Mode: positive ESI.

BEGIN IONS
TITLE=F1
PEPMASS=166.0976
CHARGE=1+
83.060 268 C4H7N2+ (loss of C4H5NO)
84.045 78 C4H6NO+ (loss of C4H6N2)
84.946 84
84.960 65
102.948 84
102.956 66
115.964 103
116.972 106
124.087 999 C6H10N3+ (loss of C2H2O)
125.071 132 C6H9N2O+ (loss of C2H3N)
125.082 451
125.964 145
142.967 691
143.967 80
148.087 296 C8H10N3+ (loss of H2O)
149.071 74 C8H9N2O+ (loss of NH3)
149.082 68
166.097 700 C8H12N3O+ (precursor)
END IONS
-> Ion C8H12N3O+, likely [M+H]+ of C8H11N3O; structure open. tR 8.8 min.

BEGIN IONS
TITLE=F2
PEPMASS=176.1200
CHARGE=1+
79.039 43
95.060 52 C5H7N2+ (loss of C5H7N)
134.071 67 C7H8N3+ (loss of C3H6)
135.091 174 C8H11N2+ (loss of C2H3N)
136.087 95 C7H10N3+ (loss of C3H4)
136.099 48 C8H12N2+•
153.938 92
159.067 53
176.118 999 C10H14N3+ (precursor)
END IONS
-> Ion formula probably C10H14N3+. tR 8.8 min.

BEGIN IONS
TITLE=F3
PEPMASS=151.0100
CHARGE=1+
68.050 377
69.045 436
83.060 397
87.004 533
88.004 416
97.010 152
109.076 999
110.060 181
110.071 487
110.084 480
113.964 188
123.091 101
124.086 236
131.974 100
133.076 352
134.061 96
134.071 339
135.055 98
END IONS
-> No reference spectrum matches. No confident formula. tR 8.8 min.

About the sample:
Mass spectrometer: Q Exactive
Run type: blank
Method: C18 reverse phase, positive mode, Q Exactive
Project: CMI - SEED - Cecum Metabolomics
MassIVE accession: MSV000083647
